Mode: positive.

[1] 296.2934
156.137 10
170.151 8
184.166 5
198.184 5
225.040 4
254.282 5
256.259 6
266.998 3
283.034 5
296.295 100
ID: Losses from the precursor: C2H2O to 254.282. Fragments with one fitting formula: 156.137 C9H18NO+. tR 5.0 min.

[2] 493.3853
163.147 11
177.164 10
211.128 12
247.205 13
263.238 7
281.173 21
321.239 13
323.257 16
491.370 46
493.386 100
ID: Fragments with one fitting formula: 163.147 C12H19+. tR 5.4 min.

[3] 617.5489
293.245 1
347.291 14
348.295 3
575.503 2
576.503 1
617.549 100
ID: Candidate ion formulas, none certain: C40H73O4+ (score 0.21, explains 45%). tR 0.3 min.

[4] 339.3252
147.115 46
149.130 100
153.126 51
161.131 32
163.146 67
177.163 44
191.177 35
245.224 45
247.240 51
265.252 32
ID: The ion is C22H43O2+. A better scan would help confirm this. Much of the strong signal is not assigned to this ion. tR 5.4 min.

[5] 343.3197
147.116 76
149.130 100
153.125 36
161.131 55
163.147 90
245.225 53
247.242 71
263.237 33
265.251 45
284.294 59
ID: Likely formula C21H42O3 ([M+H]+, ion C21H43O3+). tR 4.4 min.
Peaks:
147.116: C11H15+
161.131: C12H17+
163.147: C12H19+
245.225: C18H29+
265.251: C18H33O+

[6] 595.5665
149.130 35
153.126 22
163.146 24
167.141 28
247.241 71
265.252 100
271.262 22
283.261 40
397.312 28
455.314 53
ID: The ion is C38H75O4+. Likely class: Fatty Acyls. tR 5.4 min.
Peaks:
153.126: C10H17O+
163.146: C12H19+
167.141: C11H19O+
247.241: C18H31+
271.262: C17H35O2+
283.261: C18H35O2+

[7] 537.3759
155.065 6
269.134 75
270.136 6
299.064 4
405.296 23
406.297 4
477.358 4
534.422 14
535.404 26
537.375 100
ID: Ion formula probably C29H54NaO7+. A better scan would help confirm this. tR 5.6 min.
Peaks:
269.134: C12H22NaO5+
405.296: C23H42NaO4+
537.375: precursor

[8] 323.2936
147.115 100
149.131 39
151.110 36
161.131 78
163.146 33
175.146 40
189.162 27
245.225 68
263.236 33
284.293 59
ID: A weak lead: FA 18:2 ester of isopropanol, C21H38O2, [M+H]+. tR 4.6 min.
Peaks:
147.115: C11H15+
149.131: C11H17+
151.110: C10H15O+
161.131: C12H17+
163.146: C12H19+
175.146: C13H19+
245.225: C18H29+
263.236: C18H31O+

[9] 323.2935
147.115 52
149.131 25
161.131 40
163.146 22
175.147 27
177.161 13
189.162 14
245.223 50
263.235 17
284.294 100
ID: Fragments with one fitting formula: 163.146 C12H19+. tR 4.2 min.

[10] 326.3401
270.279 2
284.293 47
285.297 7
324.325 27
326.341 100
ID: Ion formula probably C21H44NO+. tR 5.6 min.
Peaks:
284.293: C18H38NO+
326.341: precursor
Chance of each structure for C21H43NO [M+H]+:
N-propan-2-yloctadecanamide, CCCCCCCCCCCCCCCCCC(=O)NC(C)C (0.08)
16-methyl-N-propan-2-ylheptadecanamide, CC(C)CCCCCCCCCCCCCCC(=O)NC(C)C (0.04)
none of these (0.88)

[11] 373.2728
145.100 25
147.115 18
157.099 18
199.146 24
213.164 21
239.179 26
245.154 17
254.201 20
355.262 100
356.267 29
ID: Likely formula C24H36O3 ([M+H]+, ion C24H37O3+). tR 0.7 min.

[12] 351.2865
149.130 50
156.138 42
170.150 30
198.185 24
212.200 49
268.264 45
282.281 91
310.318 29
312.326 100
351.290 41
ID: The ion is C20H40NaO3+. Another ion of the same compound would help confirm this. Much of the strong signal is not assigned to this ion. tR 5.5 min.

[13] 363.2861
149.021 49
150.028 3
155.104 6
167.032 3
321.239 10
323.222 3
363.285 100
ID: Ion formula probably C21H40NaO3+. A better scan would help confirm this. tR 5.1 min.

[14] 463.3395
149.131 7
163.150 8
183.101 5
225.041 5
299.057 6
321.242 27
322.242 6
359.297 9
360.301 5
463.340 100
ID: Ion formula probably C28H47O5+. A better scan would help confirm this. tR 4.4 min.

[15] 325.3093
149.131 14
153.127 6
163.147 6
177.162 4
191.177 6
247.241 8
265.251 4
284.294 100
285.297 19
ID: Ion formula probably C21H41O2+. Much of the strong signal is not assigned to this ion. tR 4.7 min.

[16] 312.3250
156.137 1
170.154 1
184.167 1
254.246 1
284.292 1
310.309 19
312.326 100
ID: Ion formula probably C20H42NO+. A better scan would help confirm this. tR 5.3 min.

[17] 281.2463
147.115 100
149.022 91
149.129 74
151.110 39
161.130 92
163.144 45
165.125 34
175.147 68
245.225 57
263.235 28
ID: Losses from the precursor: H2O to 263.235. tR 2.8 min.

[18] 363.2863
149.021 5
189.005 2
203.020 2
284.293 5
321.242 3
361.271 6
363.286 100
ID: The ion is C21H40NaO3+. Another ion of the same compound would help confirm this. tR 4.5 min.

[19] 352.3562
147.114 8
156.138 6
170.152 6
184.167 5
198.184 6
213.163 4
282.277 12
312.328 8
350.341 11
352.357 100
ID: The ion is C23H46NO+. A better scan would help confirm this. tR 5.6 min.

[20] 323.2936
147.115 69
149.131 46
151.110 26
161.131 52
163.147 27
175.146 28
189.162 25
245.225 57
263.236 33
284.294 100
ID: The ion is C21H39O2+. tR 4.6 min.
Peaks:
147.115: C11H15+
149.131: C11H17+
151.110: C10H15O+
161.131: C12H17+
163.147: C12H19+
175.146: C13H19+
245.225: C18H29+
263.236: C18H31O+

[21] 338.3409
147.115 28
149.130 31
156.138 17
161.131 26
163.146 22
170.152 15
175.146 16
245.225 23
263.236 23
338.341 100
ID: Unassigned. tR 5.4 min.

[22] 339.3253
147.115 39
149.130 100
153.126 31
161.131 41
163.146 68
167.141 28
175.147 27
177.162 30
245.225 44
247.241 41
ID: Likely formula C22H42O2 ([M+H]+, ion C22H43O2+). A better scan would help confirm this. tR 5.3 min.
Peaks:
147.115: C11H15+
149.130: C11H17+
153.126: C10H17O+
161.131: C12H17+
163.146: C12H19+
167.141: C11H19O+
175.147: C13H19+
177.162: C13H21+

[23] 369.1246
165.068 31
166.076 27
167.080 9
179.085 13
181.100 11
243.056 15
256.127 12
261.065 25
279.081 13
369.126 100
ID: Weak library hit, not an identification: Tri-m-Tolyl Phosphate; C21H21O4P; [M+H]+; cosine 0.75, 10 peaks. tR 3.5 min.

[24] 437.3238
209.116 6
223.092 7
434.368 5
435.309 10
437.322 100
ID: Ion formula probably C26H45O5+. A better scan would help confirm this. tR 4.9 min.

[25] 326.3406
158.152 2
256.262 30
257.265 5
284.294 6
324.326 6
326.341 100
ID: Likely formula C21H43NO ([M+H]+, ion C21H44NO+). tR 5.5 min.
Peaks:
158.152: C9H20NO+
256.262: C16H34NO+
284.294: C18H38NO+
326.341: precursor
Chance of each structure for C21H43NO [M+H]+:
amylamine-C16:0, CCCCCCCCCCCCCCCC(=O)NCCCCC (0.16)
N-(3-methylbutyl)hexadecanamide, CCCCCCCCCCCCCCCC(=O)NCCC(C)C (0.10)
CCCCCCCCCCCCCCCC(=O)NCC(C)CC (in silico) (0.06)
none of these (0.68)

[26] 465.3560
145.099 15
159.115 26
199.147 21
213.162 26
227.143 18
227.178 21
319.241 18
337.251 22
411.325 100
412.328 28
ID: Ion formula probably C28H49O5+. tR 3.1 min.

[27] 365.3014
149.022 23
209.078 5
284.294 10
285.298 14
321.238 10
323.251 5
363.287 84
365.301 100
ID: Ion formula probably C21H42NaO3+. Another ion of the same compound would help confirm this. tR 5.0 min.

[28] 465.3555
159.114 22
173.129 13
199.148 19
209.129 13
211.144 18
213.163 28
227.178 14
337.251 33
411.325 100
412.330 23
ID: Unassigned. tR 3.0 min.

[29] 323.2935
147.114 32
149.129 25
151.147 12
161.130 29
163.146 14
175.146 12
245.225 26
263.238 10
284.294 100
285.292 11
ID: Fragments with one fitting formula: 151.147 C11H19+. tR 4.3 min.

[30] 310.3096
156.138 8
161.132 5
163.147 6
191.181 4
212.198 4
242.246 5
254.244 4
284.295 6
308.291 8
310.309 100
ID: The ion is C20H40NO+. A better scan would help confirm this. tR 4.9 min.
Peaks:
156.138: C9H18NO+
161.132: C12H17+
163.147: C12H19+
242.246: C15H32NO+
310.309: precursor

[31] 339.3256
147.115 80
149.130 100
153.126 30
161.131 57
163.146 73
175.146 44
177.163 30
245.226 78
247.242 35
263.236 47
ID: Likely formula C22H42O2 ([M+H]+, ion C22H43O2+). tR 5.3 min.
Peaks:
147.115: C11H15+
153.126: C10H17O+
161.131: C12H17+
163.146: C12H19+
175.146: C13H19+
177.163: C13H21+

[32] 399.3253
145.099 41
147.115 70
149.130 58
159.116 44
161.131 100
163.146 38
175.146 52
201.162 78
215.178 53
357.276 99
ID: Ion formula probably C27H43O2+. tR 3.8 min.
Peaks:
145.099: C11H13+
149.130: C11H17+
159.116: C12H15+
161.131: C12H17+
163.146: C12H19+
175.146: C13H19+
201.162: C15H21+
215.178: C16H23+
357.276: C24H37O2+
Chance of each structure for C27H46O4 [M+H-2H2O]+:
CC(C)OC(=O)CCC(C)C1CCC2C3C(O)CC4CC(O)CCC4(C)C3CCC12C (0.08)
CC(C)OC(=O)CCC(C)C1CCC2C3CC(O)C4CC(O)CCC4(C)C3CCC12C (in silico) (0.06)
CC(C)OC1CC2CC(O)CCC2(C)C2CCC3(C)C(C(C)CCC(=O)O)CCC3C12 (0.05)
CC(C)OC1CCC2(C)C(C1)CC(O)C1C2CCC2(C)C(C(C)CCC(=O)O)CCC12 (0.04)
none of these (0.77)

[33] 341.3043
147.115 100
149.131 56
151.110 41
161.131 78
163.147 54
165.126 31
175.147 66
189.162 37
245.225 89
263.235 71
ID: Likely formula C21H40O3 ([M+H]+, ion C21H41O3+). tR 5.5 min.
Peaks:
149.131: C11H17+
151.110: C10H15O+
161.131: C12H17+
163.147: C12H19+
165.126: C11H17O+
175.147: C13H19+
245.225: C18H29+
263.235: C18H31O+

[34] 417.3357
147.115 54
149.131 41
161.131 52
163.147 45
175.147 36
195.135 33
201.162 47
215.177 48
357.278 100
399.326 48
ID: The ion is C27H45O3+. tR 3.8 min.
Peaks:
149.131: C11H17+
161.131: C12H17+
163.147: C12H19+
175.147: C13H19+
201.162: C15H21+
215.177: C16H23+
Chance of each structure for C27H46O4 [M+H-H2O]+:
CC(C)OC(=O)CCC(C)C1CCC2C3CC(O)C4CC(O)CCC4(C)C3CCC12C (in silico) (0.12)
CC(C)OC(=O)CCC(C)C1CCC2C3C(O)CC4CC(O)CCC4(C)C3CCC12C (0.12)
CC(C)OC1CC2CC(O)CCC2(C)C2CCC3(C)C(C(C)CCC(=O)O)CCC3C12 (0.06)
none of these (0.70)

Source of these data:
MS platform: maXis
Material: synthetic acyl ester mixture with fatty acid C18:0
Method: LC-MS/MS, maXis Q-ToF, positive mode
Run type: standard
Study: Synthetic mixtures of acyl esters
